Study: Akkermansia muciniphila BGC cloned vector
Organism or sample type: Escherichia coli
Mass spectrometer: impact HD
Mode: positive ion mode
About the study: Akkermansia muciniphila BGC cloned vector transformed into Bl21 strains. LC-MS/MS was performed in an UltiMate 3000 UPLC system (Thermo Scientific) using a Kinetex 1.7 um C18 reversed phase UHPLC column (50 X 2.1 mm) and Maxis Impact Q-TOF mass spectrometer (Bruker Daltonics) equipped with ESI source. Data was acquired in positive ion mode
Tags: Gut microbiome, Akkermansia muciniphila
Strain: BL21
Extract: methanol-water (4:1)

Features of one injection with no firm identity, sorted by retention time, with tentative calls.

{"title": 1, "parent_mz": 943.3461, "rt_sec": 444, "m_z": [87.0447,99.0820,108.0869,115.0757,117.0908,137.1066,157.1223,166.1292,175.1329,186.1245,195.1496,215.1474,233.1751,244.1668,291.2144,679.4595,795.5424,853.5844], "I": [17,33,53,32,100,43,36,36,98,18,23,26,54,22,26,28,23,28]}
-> Fragments with one fitting formula: 115.0757 C6H11O2+, 87.0447 C4H7O2+. No formula scored well. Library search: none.

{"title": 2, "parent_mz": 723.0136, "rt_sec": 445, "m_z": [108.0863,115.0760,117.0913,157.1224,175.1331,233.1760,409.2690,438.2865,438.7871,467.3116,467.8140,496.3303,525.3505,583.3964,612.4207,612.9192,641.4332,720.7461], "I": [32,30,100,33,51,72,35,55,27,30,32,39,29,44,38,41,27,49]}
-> Fragments with one fitting formula: 117.0913 C6H13O2+, 115.0760 C6H11O2+. No formula scored well. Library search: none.

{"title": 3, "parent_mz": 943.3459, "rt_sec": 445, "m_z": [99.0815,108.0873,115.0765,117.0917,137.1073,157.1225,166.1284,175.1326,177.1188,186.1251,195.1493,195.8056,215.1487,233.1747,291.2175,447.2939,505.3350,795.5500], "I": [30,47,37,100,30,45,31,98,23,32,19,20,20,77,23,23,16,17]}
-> Fragments with one fitting formula: 157.1225 C9H17O2+, 137.1073 C8H13N2+, 117.0917 C6H13O2+. No formula scored well. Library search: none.

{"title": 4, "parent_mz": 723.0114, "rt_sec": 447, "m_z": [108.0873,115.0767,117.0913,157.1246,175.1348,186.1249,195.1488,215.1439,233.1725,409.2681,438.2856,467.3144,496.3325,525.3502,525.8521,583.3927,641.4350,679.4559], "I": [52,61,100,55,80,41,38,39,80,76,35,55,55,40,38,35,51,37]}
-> Fragments with one fitting formula: 117.0913 C6H13O2+. No formula scored well. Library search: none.

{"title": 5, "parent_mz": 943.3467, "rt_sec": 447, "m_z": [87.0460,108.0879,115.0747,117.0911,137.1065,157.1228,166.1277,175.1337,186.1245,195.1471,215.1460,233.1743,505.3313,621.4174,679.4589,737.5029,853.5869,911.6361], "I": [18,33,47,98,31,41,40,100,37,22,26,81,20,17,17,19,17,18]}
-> Fragments with one fitting formula: 157.1228 C9H17O2+, 117.0911 C6H13O2+. No formula scored well. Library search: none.

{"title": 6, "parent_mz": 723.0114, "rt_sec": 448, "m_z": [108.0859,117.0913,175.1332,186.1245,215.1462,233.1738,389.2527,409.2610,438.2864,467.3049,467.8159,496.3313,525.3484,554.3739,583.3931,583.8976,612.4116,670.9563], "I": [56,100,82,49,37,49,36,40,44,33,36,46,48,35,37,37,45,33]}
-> Fragments with one fitting formula: 117.0913 C6H13O2+. No formula scored well. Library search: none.

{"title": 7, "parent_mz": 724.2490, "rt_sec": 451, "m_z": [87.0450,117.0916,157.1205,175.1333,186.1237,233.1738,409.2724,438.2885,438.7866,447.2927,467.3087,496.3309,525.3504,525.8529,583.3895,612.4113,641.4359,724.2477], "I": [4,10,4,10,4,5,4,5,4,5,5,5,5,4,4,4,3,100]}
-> Fragments with one fitting formula: 117.0916 C6H13O2+. No formula scored well. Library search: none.

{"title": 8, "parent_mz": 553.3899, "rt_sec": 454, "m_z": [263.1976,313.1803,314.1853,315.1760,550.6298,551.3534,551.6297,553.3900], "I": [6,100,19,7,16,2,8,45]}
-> Likely formula C30H58O5S ([M+Na]+, ion C30H58NaO5S+).

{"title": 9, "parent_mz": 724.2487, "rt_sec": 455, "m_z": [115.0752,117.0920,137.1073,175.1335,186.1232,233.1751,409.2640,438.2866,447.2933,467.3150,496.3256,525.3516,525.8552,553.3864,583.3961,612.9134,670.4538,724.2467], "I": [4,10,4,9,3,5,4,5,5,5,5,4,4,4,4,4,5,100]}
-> Fragments with one fitting formula: 137.1073 C8H13N2+. No formula scored well. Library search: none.

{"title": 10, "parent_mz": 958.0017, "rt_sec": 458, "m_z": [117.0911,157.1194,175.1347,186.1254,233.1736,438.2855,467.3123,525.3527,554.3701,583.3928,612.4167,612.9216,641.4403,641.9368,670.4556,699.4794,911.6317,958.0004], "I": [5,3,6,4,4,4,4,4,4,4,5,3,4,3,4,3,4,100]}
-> Fragments with one fitting formula: 117.0911 C6H13O2+. No formula scored well. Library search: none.

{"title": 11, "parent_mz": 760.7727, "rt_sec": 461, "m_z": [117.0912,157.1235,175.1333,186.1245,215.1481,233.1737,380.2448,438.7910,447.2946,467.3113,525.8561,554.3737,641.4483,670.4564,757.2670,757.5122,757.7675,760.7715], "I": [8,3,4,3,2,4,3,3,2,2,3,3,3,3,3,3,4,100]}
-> Fragments with one fitting formula: 117.0912 C6H13O2+. No formula scored well. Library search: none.

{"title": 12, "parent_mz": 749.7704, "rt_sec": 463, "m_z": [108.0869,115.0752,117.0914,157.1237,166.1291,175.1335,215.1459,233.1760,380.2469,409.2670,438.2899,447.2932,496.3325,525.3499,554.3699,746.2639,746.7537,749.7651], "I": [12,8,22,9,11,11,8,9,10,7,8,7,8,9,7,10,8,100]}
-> Fragments with one fitting formula: 117.0914 C6H13O2+. No formula scored well. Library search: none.

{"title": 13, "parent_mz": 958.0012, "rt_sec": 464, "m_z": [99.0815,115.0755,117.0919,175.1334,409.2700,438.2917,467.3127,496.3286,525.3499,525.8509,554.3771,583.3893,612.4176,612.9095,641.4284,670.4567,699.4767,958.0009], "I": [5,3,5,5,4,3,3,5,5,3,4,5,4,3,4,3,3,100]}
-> Fragments with one fitting formula: 117.0919 C6H13O2+, 115.0755 C6H11O2+. No formula scored well. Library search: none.

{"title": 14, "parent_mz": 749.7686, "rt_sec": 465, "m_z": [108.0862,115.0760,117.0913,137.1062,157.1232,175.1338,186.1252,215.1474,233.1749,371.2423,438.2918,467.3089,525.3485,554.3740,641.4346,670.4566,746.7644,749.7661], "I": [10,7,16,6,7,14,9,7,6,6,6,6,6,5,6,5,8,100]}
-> Fragments with one fitting formula: 157.1232 C9H17O2+, 117.0913 C6H13O2+, 115.0760 C6H11O2+. No formula scored well. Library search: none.

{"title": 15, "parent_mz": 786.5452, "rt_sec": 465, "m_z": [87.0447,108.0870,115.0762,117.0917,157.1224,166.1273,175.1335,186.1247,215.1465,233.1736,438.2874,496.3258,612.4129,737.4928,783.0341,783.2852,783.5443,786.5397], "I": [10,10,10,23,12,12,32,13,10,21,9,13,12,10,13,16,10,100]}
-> Fragments with one fitting formula: 117.0917 C6H13O2+, 115.0762 C6H11O2+, 87.0447 C4H7O2+. No formula scored well. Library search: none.
